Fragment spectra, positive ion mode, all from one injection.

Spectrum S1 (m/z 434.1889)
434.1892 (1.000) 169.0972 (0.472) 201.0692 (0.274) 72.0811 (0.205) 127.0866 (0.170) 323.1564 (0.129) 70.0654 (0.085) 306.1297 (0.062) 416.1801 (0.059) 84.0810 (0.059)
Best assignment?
Likely formula C17H31N5O4S2 ([M+H]+, ion C17H32N5O4S2+). RT = 23 s.
Assigned peaks: m/z 434.1892 C17H32N5O4S2+ precursor; m/z 416.1801 C17H30N5O3S2+ (H2O lost); m/z 323.1564 C12H27N4O2S2+ (C5H5NO2 lost); m/z 306.1297 C12H24N3O2S2+ (C5H8N2O2 lost); m/z 169.0972 C8H13N2O2+; m/z 127.0866 C6H11N2O+; m/z 84.0810 C5H10N+; m/z 72.0811 C4H10N+; m/z 70.0654 C4H8N+

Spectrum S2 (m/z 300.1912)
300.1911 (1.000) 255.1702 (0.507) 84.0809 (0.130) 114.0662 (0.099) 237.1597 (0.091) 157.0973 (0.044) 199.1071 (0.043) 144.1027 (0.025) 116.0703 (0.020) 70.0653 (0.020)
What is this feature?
Ion formula probably C14H26N3O4+. This scan alone may not settle the call. RT = 24 s.
Assigned peaks: m/z 300.1911 C14H26N3O4+ precursor; m/z 255.1702 C13H23N2O3+ (CH3NO lost); m/z 237.1597 C13H21N2O2+ (CH5NO2 lost); m/z 199.1071 C9H15N2O3+ (C5H11NO lost); m/z 157.0973 C7H13N2O2+ (C7H13NO2 lost); m/z 144.1027 C7H14NO2+ (C7H12N2O2 lost); m/z 114.0662 C4H8N3O+ (C10H18O3 lost); m/z 84.0809 C5H10N+

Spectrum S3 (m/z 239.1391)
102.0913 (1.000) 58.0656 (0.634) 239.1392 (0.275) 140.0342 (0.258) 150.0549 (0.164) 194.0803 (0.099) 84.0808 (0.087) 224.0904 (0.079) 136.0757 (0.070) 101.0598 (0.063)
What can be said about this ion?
Likely formula C12H18N2O3 ([M+H]+, ion C12H19N2O3+). This scan alone may not settle the call. RT = 25 s.
Assigned peaks: m/z 239.1392 C12H19N2O3+ precursor; m/z 150.0549 C8H8NO2+ (C4H11NO lost); m/z 140.0342 C6H6NO3+ (C6H13N lost); m/z 136.0757 C8H10NO+ (C4H9NO2 lost); m/z 102.0913 C5H12NO+ (C7H7NO2 lost); m/z 101.0598 C5H9O2+ (C7H10N2O lost); m/z 84.0808 C5H10N+ (C7H9NO3 lost); m/z 58.0656 C3H8N+ (C9H11NO3 lost)

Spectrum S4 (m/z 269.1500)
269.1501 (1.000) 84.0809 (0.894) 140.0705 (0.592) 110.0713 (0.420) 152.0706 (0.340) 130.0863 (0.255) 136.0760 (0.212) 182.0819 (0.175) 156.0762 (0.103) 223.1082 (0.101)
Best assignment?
Ion formula probably C13H21N2O4+. This ion alone may not settle the call. RT = 26 s.
Assigned peaks: m/z 269.1501 C13H21N2O4+ precursor; m/z 223.1082 C11H15N2O3+ (C2H6O lost); m/z 182.0819 C9H12NO3+ (C4H9NO lost); m/z 152.0706 C8H10NO2+ (C5H11NO2 lost); m/z 140.0705 C7H10NO2+ (C6H11NO2 lost); m/z 136.0760 C8H10NO+ (C5H11NO3 lost); m/z 130.0863 C6H12NO2+ (C7H9NO2 lost); m/z 84.0809 C5H10N+ (C8H11NO4 lost)

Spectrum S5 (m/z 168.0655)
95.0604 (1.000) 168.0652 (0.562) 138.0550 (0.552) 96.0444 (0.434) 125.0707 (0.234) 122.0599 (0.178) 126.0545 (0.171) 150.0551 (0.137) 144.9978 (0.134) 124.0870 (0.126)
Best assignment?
Ion formula probably C8H10NO3+. RT = 26 s.
Assigned peaks: m/z 168.0652 C8H10NO3+ precursor; m/z 150.0551 C8H8NO2+ (H2O lost); m/z 138.0550 C7H8NO2+ (CH2O lost); m/z 126.0545 C6H8NO2+ (C2H2O lost); m/z 122.0599 C7H8NO+ (CH2O2 lost); m/z 96.0444 C5H6NO+ (C3H4O2 lost)

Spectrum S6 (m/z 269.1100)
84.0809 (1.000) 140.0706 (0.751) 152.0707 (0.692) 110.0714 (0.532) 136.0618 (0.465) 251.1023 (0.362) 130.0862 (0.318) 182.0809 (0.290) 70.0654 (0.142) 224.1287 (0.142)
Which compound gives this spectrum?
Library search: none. Candidate ion formulas, none certain: C10H18N2NaO5+ (56% of fragment height). Fragments with one fitting formula: 140.0706 C7H10NO2+, 136.0618 C5H6N5+, 130.0862 C6H12NO2+, 84.0809 C5H10N+, 70.0654 C4H8N+. Often a marker: 136.0618 (protonated adenine), 84.0809 (lysine or pipecolate immonium); isomers are possible. RT = 27 s

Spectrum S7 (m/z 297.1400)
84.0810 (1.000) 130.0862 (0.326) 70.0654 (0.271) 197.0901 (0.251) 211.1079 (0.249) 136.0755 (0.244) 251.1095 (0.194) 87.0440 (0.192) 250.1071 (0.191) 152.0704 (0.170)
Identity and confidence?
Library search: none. No formula scored well. Fragments with one fitting formula: 87.0440 C4H7O2+, 84.0810 C5H10N+, 70.0654 C4H8N+. Often a marker: 84.0810 (lysine or pipecolate immonium), 70.0654 (proline immonium); isomers are possible. RT = 28 s

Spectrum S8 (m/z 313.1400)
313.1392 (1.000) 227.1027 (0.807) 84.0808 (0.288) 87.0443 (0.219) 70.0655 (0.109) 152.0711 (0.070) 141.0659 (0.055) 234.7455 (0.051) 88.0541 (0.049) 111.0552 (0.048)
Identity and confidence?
Ion formula probably C14H21N2O6+. RT = 28 s.
Assigned peaks: m/z 313.1392 C14H21N2O6+ precursor; m/z 227.1027 C10H15N2O4+ (C4H6O2 lost); m/z 152.0711 C8H10NO2+ (C6H11NO4 lost); m/z 141.0659 C6H9N2O2+ (C8H12O4 lost); m/z 111.0552 C5H7N2O+; m/z 87.0443 C4H7O2+; m/z 84.0808 C5H10N+; m/z 70.0655 C4H8N+

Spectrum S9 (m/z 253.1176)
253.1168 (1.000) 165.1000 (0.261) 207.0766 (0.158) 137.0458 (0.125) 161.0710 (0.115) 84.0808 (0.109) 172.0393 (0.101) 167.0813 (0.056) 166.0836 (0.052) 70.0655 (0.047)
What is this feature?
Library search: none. No formula scored well. Mass differences fit C2H6O to 207.0766. Fragments with one fitting formula: 84.0808 C5H10N+, 70.0655 C4H8N+. Often a marker: 84.0808 (lysine or pipecolate immonium), 70.0655 (proline immonium); isomers are possible. RT = 29 s

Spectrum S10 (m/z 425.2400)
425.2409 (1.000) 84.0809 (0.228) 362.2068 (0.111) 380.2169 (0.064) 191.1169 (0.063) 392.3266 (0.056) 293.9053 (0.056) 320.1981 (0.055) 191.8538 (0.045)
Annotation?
Ion formula probably C20H33N4O6+. RT = 31 s.
Assigned peaks: m/z 425.2409 C20H33N4O6+ precursor; m/z 380.2169 C19H30N3O5+ (CH3NO lost); m/z 362.2068 C19H28N3O4+ (CH5NO2 lost); m/z 84.0809 C5H10N+

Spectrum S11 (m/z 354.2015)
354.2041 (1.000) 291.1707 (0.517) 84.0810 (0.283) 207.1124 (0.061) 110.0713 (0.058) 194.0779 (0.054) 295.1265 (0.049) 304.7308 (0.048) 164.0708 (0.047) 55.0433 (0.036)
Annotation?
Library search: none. Candidate ion formulas, none certain: C17H28N3O5+ (78% of fragment height). Fragments with one fitting formula: 110.0713 C5H8N3+, 84.0810 C5H10N+. Often a marker: 84.0810 (lysine or pipecolate immonium); isomers are possible. RT = 31 s

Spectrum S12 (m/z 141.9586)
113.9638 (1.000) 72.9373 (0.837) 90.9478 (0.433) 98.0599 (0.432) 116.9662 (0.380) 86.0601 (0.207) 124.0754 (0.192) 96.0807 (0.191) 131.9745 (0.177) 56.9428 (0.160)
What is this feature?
Reads as iron adduct ion (FeC3H4NO2+). RT = 31 s

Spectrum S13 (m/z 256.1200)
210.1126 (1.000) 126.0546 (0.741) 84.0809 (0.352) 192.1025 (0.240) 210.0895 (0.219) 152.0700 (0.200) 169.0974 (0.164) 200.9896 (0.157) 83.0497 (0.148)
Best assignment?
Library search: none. No formula scored well. Fragments with one fitting formula: 84.0809 C5H10N+, 83.0497 C5H7O+. Often a marker: 84.0809 (lysine or pipecolate immonium); isomers are possible. RT = 32 s

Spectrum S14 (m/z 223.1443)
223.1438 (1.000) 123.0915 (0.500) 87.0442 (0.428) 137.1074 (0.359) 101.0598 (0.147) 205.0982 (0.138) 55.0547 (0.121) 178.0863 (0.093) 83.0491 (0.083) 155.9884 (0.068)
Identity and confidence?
Ion formula probably C12H19N2O2+. This scan alone may not settle the call. RT = 32 s.
Assigned peaks: m/z 223.1438 C12H19N2O2+ precursor; m/z 178.0863 C10H12NO2+ (C2H7N lost); m/z 137.1074 C8H13N2+ (C4H6O2 lost); m/z 123.0915 C7H11N2+ (C5H8O2 lost); m/z 101.0598 C5H9O2+ (C7H10N2 lost); m/z 87.0442 C4H7O2+ (C8H12N2 lost); m/z 83.0491 C5H7O+ (C7H12N2O lost); m/z 55.0547 C4H7+ (C8H12N2O2 lost)

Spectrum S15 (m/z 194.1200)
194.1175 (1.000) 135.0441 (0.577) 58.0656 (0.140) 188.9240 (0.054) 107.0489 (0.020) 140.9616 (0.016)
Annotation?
Likely formula C11H15NO2 ([M+H]+, ion C11H16NO2+). RT = 34 s.
Ranked candidates for C11H15NO2 [M+H]+: Butyl 4-aminobenzoate, CCCCOC(=O)c1ccc(N)cc1: 30%; pentyl pyridine-4-carboxylate, CCCCCOC(=O)c1ccncc1: 7%; something else: 63%
Assigned peaks: m/z 194.1175 C11H16NO2+ precursor; m/z 135.0441 C8H7O2+ (C3H9N lost); m/z 58.0656 C3H8N+ (C8H8O2 lost)

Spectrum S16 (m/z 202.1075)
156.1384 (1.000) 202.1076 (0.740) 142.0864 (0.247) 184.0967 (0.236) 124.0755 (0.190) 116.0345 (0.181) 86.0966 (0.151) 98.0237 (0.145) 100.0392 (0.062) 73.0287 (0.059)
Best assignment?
Likely pantothenic acid, CC(C)(CO)C(O)C(=O)NCCC(=O)O (C9H17NO5, [M+H-H2O]+). RT = 34 s.
Ranked candidates for C9H17NO5 [M+H-H2O]+: pantothenic acid, CC(C)(CO)C(O)C(=O)NCCC(=O)O: 82%; something else: 18%
Assigned peaks: m/z 202.1076 C9H16NO4+ precursor; m/z 184.0967 C9H14NO3+ (H2O lost); m/z 142.0864 C7H12NO2+ (C2H4O2 lost); m/z 124.0755 C7H10NO+ (C2H6O3 lost); m/z 116.0345 C4H6NO3+ (*C(=O)NCCC(=O)O); m/z 100.0392 C4H6NO2+ (C5H10O2 lost); m/z 98.0237 C4H4NO2+ (C5H12O2 lost); m/z 86.0966 C5H12N+ (C4H4O4 lost); m/z 73.0287 C3H5O2+ (C6H11NO2 lost)

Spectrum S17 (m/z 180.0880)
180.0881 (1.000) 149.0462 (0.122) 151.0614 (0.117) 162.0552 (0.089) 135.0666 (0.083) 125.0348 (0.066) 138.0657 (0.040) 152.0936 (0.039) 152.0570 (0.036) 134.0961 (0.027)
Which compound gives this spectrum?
Likely formula C7H9N5O ([M+H]+, ion C7H10N5O+). RT = 34 s.
Assigned peaks: m/z 180.0881 C7H10N5O+ precursor; m/z 152.0936 C6H10N5+ (CO lost); m/z 152.0570 C5H6N5O+ (C2H4 lost); m/z 151.0614 C6H7N4O+ (CH3N lost); m/z 149.0462 C6H5N4O+ (CH5N lost); m/z 138.0657 C6H8N3O+ (CH2N2 lost); m/z 135.0666 C6H7N4+ (CH3NO lost)

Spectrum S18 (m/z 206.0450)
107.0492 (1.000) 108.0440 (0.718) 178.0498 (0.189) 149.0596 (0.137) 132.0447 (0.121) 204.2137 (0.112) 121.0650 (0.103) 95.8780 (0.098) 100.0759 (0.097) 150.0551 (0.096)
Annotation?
Ion formula probably C10H8NO4+. RT = 35 s.
Ranked candidates for C10H7NO4 [M+H]+: xanthurenic acid, O=C(O)c1cc(O)c2cccc(O)c2n1: 41%; something else: 59%
Assigned peaks: m/z 178.0498 C9H8NO3+ (CO lost); m/z 150.0551 C8H8NO2+ (C2O2 lost); m/z 132.0447 C8H6NO+ (C2H2O3 lost); m/z 108.0440 C6H6NO+ (C4H2O3 lost); m/z 107.0492 C7H7O+ (C3HNO3 lost)

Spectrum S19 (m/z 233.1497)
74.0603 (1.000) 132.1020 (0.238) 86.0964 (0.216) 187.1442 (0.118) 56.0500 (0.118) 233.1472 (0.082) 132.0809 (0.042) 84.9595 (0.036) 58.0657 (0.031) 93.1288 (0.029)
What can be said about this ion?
Likely formula C10H20N2O4 ([M+H]+, ion C10H21N2O4+). Likely class: Carboxylic acids and derivatives. RT = 36 s.
Ranked candidates for C10H20N2O4 [M+H]+: Threonylleucine, CC(C)CC(NC(=O)C(N)C(C)O)C(=O)O: 30%; Thr-Ile, CCC(C)C(NC(=O)C(N)C(C)O)C(=O)O: 10%; something else: 60%
Assigned peaks: m/z 233.1472 C10H21N2O4+ precursor; m/z 187.1442 C9H19N2O2+ (CH2O2 lost); m/z 132.1020 C6H14NO2+ (C4H7NO2 lost); m/z 132.0809 C9H10N+ (CH11NO4 lost); m/z 86.0964 C5H12N+ (C5H9NO4 lost); m/z 74.0603 C3H8NO+ (C7H13NO3 lost); m/z 56.0500 C3H6N+ (C7H15NO4 lost)

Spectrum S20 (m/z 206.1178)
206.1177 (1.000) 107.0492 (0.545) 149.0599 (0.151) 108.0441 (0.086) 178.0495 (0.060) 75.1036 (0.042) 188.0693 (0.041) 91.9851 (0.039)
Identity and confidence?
Likely formula C12H15NO2 ([M+H]+, ion C12H16NO2+). RT = 38 s.
Ranked candidates for C12H15NO2 [M+H]+: N-cyclopropyl-3-(4-hydroxyphenyl)propanamide, O=C(CCc1ccc(O)cc1)NC1CC1: 46%; something else: 54%
Assigned peaks: m/z 206.1177 C12H16NO2+ precursor; m/z 149.0599 C9H9O2+ (C3H7N lost); m/z 108.0441 C6H6NO+ (C6H10O lost); m/z 107.0492 C7H7O+ (C5H9NO lost)

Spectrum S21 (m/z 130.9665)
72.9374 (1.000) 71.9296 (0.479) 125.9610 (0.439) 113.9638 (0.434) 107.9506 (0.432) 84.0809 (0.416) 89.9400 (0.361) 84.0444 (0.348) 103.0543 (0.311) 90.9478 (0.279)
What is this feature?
Reads as iron adduct ion (FeC2H5NO2+). RT = 39 s

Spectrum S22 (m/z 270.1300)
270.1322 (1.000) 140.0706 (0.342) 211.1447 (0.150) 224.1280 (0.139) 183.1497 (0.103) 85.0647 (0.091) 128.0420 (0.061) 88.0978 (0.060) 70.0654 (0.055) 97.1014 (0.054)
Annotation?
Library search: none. No formula scored well. Fragments with one fitting formula: 97.1014 C7H13+, 85.0647 C5H9O+, 70.0654 C4H8N+. Often a marker: 70.0654 (proline immonium); isomers are possible. RT = 41 s

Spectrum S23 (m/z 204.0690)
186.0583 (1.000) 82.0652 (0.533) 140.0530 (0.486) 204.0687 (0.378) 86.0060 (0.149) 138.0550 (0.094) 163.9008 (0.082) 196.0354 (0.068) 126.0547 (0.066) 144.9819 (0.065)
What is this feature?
Ion formula probably C8H14NO3S+. This scan alone may not settle the call. RT = 41 s.
Assigned peaks: m/z 204.0687 C8H14NO3S+ precursor; m/z 186.0583 C8H12NO2S+ (H2O lost); m/z 140.0530 C7H10NS+ (CH2O2 + H2O lost); m/z 138.0550 C7H8NO2+ (CH6OS lost); m/z 126.0547 C6H8NO2+ (C2H6OS lost); m/z 86.0060 C3H4NS+ (C5H10O3 lost); m/z 82.0652 C5H8N+ (C3H6O3S lost)

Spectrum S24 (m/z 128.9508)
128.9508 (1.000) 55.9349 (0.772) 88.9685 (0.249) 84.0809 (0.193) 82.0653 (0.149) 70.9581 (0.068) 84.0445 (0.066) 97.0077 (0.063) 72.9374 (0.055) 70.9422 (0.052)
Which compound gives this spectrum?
Likely inorganic or metal-containing ion. RT = 43 s

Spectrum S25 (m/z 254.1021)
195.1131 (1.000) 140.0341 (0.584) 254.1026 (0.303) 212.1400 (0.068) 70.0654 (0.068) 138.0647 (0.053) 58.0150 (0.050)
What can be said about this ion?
Composition C12H16NO5+; not identified further. This scan alone may not settle the call. Much of the strong signal is not assigned to this ion. RT = 43 s

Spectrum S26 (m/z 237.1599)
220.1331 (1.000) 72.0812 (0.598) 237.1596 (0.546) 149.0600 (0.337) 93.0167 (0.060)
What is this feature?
Likely formula C13H20N2O2 ([M+H]+, ion C13H21N2O2+). RT = 46 s.
Ranked candidates for C13H20N2O2 [M+H]+: N-(4-aminobutyl)-3-(4-hydroxyphenyl)propanimidic acid, NCCCCNC(=O)CCc1ccc(O)cc1: 12%; NCCCCNC(=O)CCc1cccc(O)c1 (in silico): 10%; N-(4-aminobutyl)-4-ethoxybenzamide, CCOc1ccc(C(=O)NCCCCN)cc1 (in silico): 5%; something else: 73%
Assigned peaks: m/z 237.1596 C13H21N2O2+ precursor; m/z 220.1331 C13H18NO2+ (NH3 lost); m/z 149.0600 C9H9O2+ (C4H12N2 lost); m/z 72.0812 C4H10N+ (C9H11NO2 lost)

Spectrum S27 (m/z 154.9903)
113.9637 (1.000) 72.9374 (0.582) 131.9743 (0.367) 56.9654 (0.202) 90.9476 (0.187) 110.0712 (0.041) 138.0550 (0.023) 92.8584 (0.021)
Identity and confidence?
Likely inorganic or metal-containing ion. RT = 48 s

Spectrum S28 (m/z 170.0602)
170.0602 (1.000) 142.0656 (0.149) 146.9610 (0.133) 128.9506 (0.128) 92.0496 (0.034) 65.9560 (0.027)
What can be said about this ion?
Likely formula C11H7NO ([M+H]+, ion C11H8NO+). RT = 53 s

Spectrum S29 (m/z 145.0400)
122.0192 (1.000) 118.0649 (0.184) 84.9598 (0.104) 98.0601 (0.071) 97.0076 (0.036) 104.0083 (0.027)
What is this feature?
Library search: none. No formula scored well. RT = 62 s

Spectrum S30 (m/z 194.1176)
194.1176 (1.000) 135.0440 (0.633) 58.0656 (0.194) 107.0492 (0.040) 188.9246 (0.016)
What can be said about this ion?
Tentatively (4-carboxyphenyl)methyl-trimethylazanium, C[N+](C)(C)Cc1ccc(C(=O)O)cc1 (C11H16NO2, [M]+). RT = 64 s.
Ranked candidates for C11H16NO2 [M]+: (4-carboxyphenyl)methyl-trimethylazanium, C[N+](C)(C)Cc1ccc(C(=O)O)cc1: 58%; (3-carboxyphenyl)methyl-trimethylazanium, C[N+](C)(C)Cc1cccc(C(=O)O)c1: 6%; something else: 36%
Assigned peaks: m/z 194.1176 C11H16NO2+ precursor; m/z 135.0440 C8H7O2+ (C3H9N lost); m/z 107.0492 C7H7O+ (C4H9NO lost); m/z 58.0656 C3H8N+ (C8H8O2 lost)

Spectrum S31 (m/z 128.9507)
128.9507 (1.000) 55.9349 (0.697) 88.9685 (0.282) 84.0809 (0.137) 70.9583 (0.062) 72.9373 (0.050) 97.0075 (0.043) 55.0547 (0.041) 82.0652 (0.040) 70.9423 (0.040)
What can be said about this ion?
Likely inorganic or metal-containing ion. RT = 73 s

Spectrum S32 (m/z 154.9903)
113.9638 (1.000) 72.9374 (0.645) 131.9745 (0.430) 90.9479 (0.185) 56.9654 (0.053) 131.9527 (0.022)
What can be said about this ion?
Likely inorganic or metal-containing ion. RT = 86 s

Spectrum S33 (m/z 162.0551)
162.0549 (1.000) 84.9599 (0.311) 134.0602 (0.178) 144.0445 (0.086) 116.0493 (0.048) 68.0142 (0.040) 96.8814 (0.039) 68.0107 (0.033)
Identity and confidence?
Likely formula C9H7NO2 ([M+H]+, ion C9H8NO2+). RT = 89 s

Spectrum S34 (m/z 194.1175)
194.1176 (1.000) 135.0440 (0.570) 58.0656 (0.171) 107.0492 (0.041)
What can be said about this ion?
Tentatively (4-carboxyphenyl)methyl-trimethylazanium, C[N+](C)(C)Cc1ccc(C(=O)O)cc1 (C11H16NO2, [M]+). RT = 95 s.
Ranked candidates for C11H16NO2 [M]+: (4-carboxyphenyl)methyl-trimethylazanium, C[N+](C)(C)Cc1ccc(C(=O)O)cc1: 58%; (3-carboxyphenyl)methyl-trimethylazanium, C[N+](C)(C)Cc1cccc(C(=O)O)c1: 6%; something else: 36%
Assigned peaks: m/z 194.1176 C11H16NO2+ precursor; m/z 135.0440 C8H7O2+ (C3H9N lost); m/z 107.0492 C7H7O+ (C4H9NO lost); m/z 58.0656 C3H8N+ (C8H8O2 lost)

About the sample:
Source: Mus musculus
Acquired on: Q Exactive
Sample metadata: latitude and longitude as deposited: 40.10 N, 107.25 W; strain: C57BL/6N; material: feces; method: C18 reverse phase, positive mode, Q Exactive; setting: chronic disruption of rhythms; treatment: heat-killed Mycobacterium vaccae immunization (vs vehicle); social defeat: SD; time: day -1
Dataset: ONR Primary - Stool
